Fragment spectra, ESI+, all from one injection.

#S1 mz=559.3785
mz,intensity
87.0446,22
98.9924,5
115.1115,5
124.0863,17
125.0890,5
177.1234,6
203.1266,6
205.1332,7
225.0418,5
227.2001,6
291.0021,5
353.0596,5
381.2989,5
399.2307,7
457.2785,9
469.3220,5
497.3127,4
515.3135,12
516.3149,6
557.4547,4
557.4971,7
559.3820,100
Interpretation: Fragments with one fitting formula: 124.0863 C6H10N3+, 87.0446 C4H7O2+. No formula scored well. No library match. Elutes at 606 s.

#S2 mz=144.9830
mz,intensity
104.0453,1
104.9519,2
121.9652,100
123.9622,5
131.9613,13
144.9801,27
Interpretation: Tentative composition C5H2N2NaS+. A better scan would help confirm this. Some main peaks are unassigned, so the spectrum may be mixed. Elutes at 611 s.

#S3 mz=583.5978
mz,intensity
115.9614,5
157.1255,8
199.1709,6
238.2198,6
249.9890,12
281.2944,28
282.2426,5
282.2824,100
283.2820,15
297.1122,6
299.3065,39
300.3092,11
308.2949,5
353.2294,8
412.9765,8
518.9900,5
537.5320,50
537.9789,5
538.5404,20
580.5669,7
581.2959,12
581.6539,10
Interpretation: Tentative composition C36H76N3O2+. The selected precursor is its M+1 isotope peak. Elutes at 628 s.

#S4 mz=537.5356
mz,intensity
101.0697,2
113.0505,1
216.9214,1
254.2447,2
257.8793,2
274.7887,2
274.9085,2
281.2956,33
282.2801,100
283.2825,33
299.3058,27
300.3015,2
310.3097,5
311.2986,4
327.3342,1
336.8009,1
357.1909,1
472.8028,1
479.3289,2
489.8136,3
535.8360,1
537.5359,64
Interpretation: [M+H]+ of C34H68N2O2; a weak lead is N-[2-(hexadecanoylamino)ethyl]hexadecanamide, CCCCCCCCCCCCCCCC(=O)NCCNC(=O)CCCCCCCCCCCCCCC or something close to it. Likely class: Fatty Acyls. Confidence 0.67. Elutes at 626 s.
Assigned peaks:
  537.5359 precursor
  310.3097 C20H40NO+
  299.3058 C18H39N2O+
  282.2801 C18H36NO+
  281.2956 C18H37N2+
Candidates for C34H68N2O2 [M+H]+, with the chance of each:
  N-[2-(hexadecanoylamino)ethyl]hexadecanamide, CCCCCCCCCCCCCCCC(=O)NCCNC(=O)CCCCCCCCCCCCCCC, p=67%
  none of these, p=33%

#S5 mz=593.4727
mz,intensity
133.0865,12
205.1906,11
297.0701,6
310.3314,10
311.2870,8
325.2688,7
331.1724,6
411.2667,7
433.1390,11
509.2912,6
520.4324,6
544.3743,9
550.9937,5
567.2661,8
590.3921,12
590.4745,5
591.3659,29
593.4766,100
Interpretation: Tentative composition C34H66NaO6+. Another ion of the same compound would help confirm this. Elutes at 616 s.

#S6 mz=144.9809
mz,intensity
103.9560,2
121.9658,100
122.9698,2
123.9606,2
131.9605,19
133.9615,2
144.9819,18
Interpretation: Reads as inorganic or metal-containing ion. Confidence 0.80. Elutes at 596 s.

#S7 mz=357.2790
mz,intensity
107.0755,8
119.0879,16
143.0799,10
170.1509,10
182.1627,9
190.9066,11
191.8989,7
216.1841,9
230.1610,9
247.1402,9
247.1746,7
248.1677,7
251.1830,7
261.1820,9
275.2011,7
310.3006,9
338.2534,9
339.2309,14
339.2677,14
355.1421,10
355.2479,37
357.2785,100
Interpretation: Tentative composition C24H37O2+. Elutes at 616 s.

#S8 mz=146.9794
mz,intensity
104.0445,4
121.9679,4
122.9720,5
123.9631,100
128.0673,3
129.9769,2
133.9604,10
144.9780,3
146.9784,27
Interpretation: Reads as inorganic or metal-containing ion. Confidence 0.80. Elutes at 606 s.

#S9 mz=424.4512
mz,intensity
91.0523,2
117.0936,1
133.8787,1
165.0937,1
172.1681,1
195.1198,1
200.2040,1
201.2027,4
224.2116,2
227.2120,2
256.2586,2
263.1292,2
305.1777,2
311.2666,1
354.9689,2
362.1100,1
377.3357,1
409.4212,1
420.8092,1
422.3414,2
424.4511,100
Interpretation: Tentative composition C28H58NO+. A better scan would help confirm this. Elutes at 599 s.

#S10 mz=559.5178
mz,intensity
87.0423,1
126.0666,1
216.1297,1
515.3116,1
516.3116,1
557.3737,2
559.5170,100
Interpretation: Tentative composition C34H68N2NaO2+. Another ion of the same compound would help confirm this. Elutes at 627 s.

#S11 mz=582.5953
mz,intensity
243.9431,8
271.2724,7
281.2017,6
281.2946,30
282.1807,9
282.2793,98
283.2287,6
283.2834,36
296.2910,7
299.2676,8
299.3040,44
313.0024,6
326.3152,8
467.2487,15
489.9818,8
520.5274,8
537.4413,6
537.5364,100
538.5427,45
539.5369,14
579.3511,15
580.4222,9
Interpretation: [M+NH4]+ of C36H72N2O2; probably N-[2-(hexadecanoylamino)ethyl]octadecanamide, CCCCCCCCCCCCCCCCCC(=O)NCCNC(=O)CCCCCCCCCCCCCCC or a near isomer. Confidence 0.71. Elutes at 629 s.
Assigned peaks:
  537.5364 C34H69N2O2+ (C2H7N lost)
  326.3152 C19H40N3O+
  299.3040 C18H39N2O+
  299.2676 C17H35N2O2+
  282.2793 C18H36NO+
  281.2946 C18H37N2+
  271.2724 C16H35N2O+
Candidates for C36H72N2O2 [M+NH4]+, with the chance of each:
  N-[2-(hexadecanoylamino)ethyl]octadecanamide, CCCCCCCCCCCCCCCCCC(=O)NCCNC(=O)CCCCCCCCCCCCCCC, p=71%
  none of these, p=29%

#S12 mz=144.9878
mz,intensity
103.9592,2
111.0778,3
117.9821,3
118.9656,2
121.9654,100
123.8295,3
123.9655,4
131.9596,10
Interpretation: Reads as inorganic or metal-containing ion. Confidence 0.80. Elutes at 629 s.

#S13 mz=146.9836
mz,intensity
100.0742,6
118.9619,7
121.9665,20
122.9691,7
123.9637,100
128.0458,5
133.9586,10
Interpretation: Reads as inorganic or metal-containing ion. Confidence 0.80. Elutes at 624 s.

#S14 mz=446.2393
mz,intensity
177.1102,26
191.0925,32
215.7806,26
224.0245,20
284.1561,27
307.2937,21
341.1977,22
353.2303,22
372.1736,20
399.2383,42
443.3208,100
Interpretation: Tentative composition C22H32N5O5+. Elutes at 613 s.

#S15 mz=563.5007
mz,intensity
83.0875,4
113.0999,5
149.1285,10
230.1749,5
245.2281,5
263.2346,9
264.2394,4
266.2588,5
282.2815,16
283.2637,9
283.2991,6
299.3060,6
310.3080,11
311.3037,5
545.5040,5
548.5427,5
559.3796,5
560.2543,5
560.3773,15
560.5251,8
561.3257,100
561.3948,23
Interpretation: Composition C36H67O4+; not identified further. A better scan would help confirm this. Some main peaks are unassigned, so the spectrum may be mixed. Elutes at 618 s.

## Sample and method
Source: Homo sapiens
Mass spectrometer: maXis impact HD
Sample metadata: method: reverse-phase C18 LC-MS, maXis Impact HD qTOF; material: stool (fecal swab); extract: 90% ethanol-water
Study: American Gut Phase 1 - Metabolomics
